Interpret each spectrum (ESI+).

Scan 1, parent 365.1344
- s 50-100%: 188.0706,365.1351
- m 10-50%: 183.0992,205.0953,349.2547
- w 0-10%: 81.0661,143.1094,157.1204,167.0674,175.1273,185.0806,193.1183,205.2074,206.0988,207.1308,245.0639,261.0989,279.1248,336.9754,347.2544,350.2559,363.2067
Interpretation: Tentative composition C20H22NaO5+. This ion alone may not settle the call. Retention 71 s.

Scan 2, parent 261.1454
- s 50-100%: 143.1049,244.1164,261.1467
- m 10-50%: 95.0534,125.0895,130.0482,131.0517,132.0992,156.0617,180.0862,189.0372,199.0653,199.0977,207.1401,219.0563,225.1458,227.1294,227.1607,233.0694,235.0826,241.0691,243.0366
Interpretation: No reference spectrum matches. No formula scored well. Retention 72 s.

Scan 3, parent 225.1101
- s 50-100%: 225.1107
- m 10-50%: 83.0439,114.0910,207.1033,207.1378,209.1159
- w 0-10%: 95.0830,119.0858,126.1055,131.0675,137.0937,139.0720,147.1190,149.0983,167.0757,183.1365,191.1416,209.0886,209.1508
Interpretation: Tentative composition C12H17O4+. The call may need more than this one scan. Retention 74 s.

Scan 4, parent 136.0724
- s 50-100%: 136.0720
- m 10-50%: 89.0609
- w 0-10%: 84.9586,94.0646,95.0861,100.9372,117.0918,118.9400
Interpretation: Tentative composition C6H11NNaO+. This scan alone may not settle the call. Retention 76 s.

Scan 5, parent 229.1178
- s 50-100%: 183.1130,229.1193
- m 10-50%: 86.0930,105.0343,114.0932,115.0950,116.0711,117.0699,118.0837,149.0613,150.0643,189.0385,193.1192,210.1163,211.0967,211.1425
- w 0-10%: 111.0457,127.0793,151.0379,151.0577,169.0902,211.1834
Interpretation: Ion C10H17N2O4+, likely [M+H]+ of C10H16N2O4; structure open. Retention 80 s.

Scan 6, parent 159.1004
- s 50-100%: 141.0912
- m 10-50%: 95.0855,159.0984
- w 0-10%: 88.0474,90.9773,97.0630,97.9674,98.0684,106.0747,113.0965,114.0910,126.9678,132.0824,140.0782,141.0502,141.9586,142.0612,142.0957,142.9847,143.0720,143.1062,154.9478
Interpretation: Ion C8H15O3+, likely [M+H]+ of C8H14O3; structure open. Retention 83 s.
Annotated peaks: m/z 95.0855 C7H11+ (loss of CH2O2 + H2O); m/z 113.0965 C7H13O+ (loss of CH2O2); m/z 141.0912 C8H13O2+ (loss of H2O)

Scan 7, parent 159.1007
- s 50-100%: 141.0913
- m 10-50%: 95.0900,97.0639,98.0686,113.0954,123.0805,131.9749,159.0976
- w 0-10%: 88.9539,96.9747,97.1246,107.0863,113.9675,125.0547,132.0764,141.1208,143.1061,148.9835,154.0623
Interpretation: Ion C8H15O3+, likely [M+H]+ of C8H14O3; structure open. This scan alone may not settle the call. Retention 83 s.
Annotated peaks: m/z 97.0639 C6H9O+ (loss of C2H6O2); m/z 113.0954 C7H13O+ (loss of CH2O2); m/z 123.0805 C8H11O+ (loss of 2 H2O); m/z 141.0913 C8H13O2+ (loss of H2O)

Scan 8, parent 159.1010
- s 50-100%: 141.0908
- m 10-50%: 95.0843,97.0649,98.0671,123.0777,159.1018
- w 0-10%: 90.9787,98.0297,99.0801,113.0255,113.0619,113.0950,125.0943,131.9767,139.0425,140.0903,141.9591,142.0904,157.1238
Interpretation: Ion C8H15O3+, likely [M+H]+ of C8H14O3; structure open. This scan alone may not settle the call. Retention 85 s.
Annotated peaks: m/z 95.0843 C7H11+ (loss of CH2O2 + H2O); m/z 97.0649 C6H9O+ (loss of C2H6O2); m/z 99.0801 C6H11O+ (loss of C2H4O2); m/z 113.0950 C7H13O+ (loss of CH2O2); m/z 141.0908 C8H13O2+ (loss of H2O); m/z 159.1018 precursor

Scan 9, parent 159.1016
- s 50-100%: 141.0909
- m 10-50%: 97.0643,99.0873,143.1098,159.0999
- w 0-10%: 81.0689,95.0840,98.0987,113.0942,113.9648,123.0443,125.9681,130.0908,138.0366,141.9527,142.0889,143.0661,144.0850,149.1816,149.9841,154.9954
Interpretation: Ion C8H15O3+, likely [M+H]+ of C8H14O3; structure open. This scan alone may not settle the call. Retention 86 s.
Annotated peaks: m/z 81.0689 C6H9+ (loss of C2H6O3); m/z 97.0643 C6H9O+ (loss of C2H6O2); m/z 141.0909 C8H13O2+ (loss of H2O); m/z 159.0999 precursor

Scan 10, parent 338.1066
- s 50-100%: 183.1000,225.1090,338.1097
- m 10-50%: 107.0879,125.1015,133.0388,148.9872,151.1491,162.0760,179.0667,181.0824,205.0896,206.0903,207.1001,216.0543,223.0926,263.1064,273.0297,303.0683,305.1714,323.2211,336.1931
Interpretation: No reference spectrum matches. No formula scored well. Neutral losses: H2O + NH3 to 303.0683, C6H8O6 to 162.0760. Retention 86 s.

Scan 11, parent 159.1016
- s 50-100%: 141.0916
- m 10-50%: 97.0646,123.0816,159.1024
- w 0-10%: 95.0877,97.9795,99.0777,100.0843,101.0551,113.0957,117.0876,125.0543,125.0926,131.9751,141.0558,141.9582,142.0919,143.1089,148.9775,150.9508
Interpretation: Ion C8H15O3+, likely [M+H]+ of C8H14O3; structure open. This scan alone may not settle the call. Retention 87 s.
Candidates for C8H14O3 [M+H]+, with the chance of each: 7-keto-n-caprylic acid, CC(=O)CCCCCC(=O)O 11%; Mollisilactone, CC(C)CC1CC(O)C(=O)O1 3%; none of these 86%
Annotated peaks: m/z 97.0646 C6H9O+ (loss of C2H6O2); m/z 113.0957 C7H13O+ (loss of CH2O2); m/z 141.0916 C8H13O2+ (loss of H2O); m/z 159.1024 precursor

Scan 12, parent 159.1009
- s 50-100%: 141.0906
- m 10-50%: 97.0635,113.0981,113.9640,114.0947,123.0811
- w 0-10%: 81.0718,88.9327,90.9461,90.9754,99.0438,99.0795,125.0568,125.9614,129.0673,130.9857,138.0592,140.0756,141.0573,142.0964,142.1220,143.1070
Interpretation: Ion C8H15O3+, likely [M+H]+ of C8H14O3; structure open. This scan alone may not settle the call. Retention 90 s.
Annotated peaks: m/z 97.0635 C6H9O+ (loss of C2H6O2); m/z 99.0438 C5H7O2+ (loss of C3H8O); m/z 123.0811 C8H11O+ (loss of 2 H2O); m/z 141.0906 C8H13O2+ (loss of H2O)

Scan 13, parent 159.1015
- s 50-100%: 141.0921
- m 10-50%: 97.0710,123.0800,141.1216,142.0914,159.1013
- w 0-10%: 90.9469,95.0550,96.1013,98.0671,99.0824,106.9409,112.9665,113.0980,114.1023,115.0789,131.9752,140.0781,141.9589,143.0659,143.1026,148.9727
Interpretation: Ion C8H15O3+, likely [M+H]+ of C8H14O3; structure open. Retention 92 s.
Candidates for C8H14O3 [M+H]+, with the chance of each: 7-keto-n-caprylic acid, CC(=O)CCCCCC(=O)O 10%; 3-ethyl-3-hydroxy-4,4-dimethyloxolan-2-one, CCC1(O)C(=O)OCC1(C)C 7%; 3,4-diethyl-4-hydroxyoxolan-2-one, CCC1C(=O)OCC1(O)CC 6%; 5-butyl-3-hydroxyoxolan-2-one, CCCCC1CC(O)C(=O)O1 4%; none of these 73%
Annotated peaks: m/z 123.0800 C8H11O+ (loss of 2 H2O); m/z 141.0921 C8H13O2+ (loss of H2O); m/z 159.1013 precursor

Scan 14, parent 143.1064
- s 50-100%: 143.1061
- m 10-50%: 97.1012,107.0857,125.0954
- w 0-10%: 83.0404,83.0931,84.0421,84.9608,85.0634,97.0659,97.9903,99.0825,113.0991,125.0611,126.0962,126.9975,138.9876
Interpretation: Ion C8H15O2+, likely [M+H]+ of C8H14O2; structure open. This scan alone may not settle the call. Retention 92 s.
Candidates for C8H14O2 [M+H]+, with the chance of each: gamma-Octanolactone, CCCCC1CCC(=O)O1 19%; CCCC1CCCC(=O)O1 7%; none of these 74%
Annotated peaks: m/z 97.0659 C6H9O+ (loss of C2H6O); m/z 97.1012 C7H13+ (loss of CH2O2); m/z 107.0857 C8H11+ (loss of 2 H2O); m/z 125.0954 C8H13O+ (loss of H2O); m/z 143.1061 precursor

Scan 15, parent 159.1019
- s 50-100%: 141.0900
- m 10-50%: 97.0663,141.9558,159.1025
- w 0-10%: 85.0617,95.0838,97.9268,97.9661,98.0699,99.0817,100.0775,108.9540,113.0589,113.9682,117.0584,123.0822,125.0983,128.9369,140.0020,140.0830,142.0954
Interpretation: Ion C8H15O3+, likely [M+H]+ of C8H14O3; structure open. This scan alone may not settle the call. Retention 94 s.
Annotated peaks: m/z 113.0589 C6H9O2+ (loss of C2H6O); m/z 141.0900 C8H13O2+ (loss of H2O); m/z 159.1025 precursor

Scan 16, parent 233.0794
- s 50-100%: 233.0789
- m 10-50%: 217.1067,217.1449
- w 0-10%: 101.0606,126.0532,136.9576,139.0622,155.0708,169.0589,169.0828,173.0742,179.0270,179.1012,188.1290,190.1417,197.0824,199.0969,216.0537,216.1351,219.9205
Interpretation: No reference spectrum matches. No formula scored well. Neutral losses: NH3 to 216.0537. Low-mass fragments fit 155.0708 C8H11O3+, 101.0606 C5H9O2+. Retention 95 s.

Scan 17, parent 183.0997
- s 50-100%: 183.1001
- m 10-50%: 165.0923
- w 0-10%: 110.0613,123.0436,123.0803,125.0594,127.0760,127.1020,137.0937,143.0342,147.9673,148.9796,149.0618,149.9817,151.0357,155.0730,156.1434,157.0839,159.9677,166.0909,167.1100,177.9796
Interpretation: Tentative composition C6H11N6O+. This scan alone may not settle the call. Retention 95 s.

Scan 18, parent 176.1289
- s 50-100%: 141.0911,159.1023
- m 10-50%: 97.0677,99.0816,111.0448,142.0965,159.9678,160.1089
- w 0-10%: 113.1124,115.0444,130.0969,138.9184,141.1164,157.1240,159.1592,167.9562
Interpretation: Ion C8H18NO3+, likely [M+NH4]+ of C8H14O3; structure open. This scan alone may not settle the call. Retention 96 s.
Annotated peaks: m/z 99.0816 C6H11O+ (loss of C2H7NO2); m/z 141.0911 C8H13O2+ (loss of H2O + NH3); m/z 159.1023 C8H15O3+ (loss of NH3)

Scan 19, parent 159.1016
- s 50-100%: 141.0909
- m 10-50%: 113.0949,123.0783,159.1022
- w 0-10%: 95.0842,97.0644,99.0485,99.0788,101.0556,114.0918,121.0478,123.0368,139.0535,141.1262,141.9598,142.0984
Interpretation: Ion C8H15O3+, likely [M+H]+ of C8H14O3; structure open. This scan alone may not settle the call. Retention 99 s.
Annotated peaks: m/z 97.0644 C6H9O+ (loss of C2H6O2); m/z 113.0949 C7H13O+ (loss of CH2O2); m/z 141.0909 C8H13O2+ (loss of H2O); m/z 159.1022 precursor

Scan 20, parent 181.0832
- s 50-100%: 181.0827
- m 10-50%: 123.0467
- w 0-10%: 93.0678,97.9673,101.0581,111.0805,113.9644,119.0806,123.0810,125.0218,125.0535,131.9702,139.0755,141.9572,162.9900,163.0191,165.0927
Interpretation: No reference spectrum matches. No formula scored well. Neutral losses: C4H8 to 125.0218. Low-mass fragments fit 119.0806 C4H11N2O2+. Retention 100 s.

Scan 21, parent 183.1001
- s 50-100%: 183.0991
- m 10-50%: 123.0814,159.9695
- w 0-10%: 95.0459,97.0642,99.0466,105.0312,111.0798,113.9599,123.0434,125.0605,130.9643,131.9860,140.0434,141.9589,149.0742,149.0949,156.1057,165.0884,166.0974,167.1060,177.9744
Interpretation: Tentative composition C6H11N6O+. Retention 101 s.

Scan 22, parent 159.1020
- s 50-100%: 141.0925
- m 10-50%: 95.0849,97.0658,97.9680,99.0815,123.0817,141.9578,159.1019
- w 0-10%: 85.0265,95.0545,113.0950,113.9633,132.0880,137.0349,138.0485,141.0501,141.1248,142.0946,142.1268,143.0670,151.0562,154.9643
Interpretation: The ion is C8H15O3+. This scan alone may not settle the call. Retention 103 s.

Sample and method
Organism listed for the study: Homo sapiens
Instrument: maXis
Study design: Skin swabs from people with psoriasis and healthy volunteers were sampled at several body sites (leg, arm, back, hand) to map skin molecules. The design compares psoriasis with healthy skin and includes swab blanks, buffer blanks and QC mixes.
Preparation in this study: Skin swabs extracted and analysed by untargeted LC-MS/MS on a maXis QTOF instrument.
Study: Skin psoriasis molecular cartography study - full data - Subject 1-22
Keywords: Skin, Psoriasis
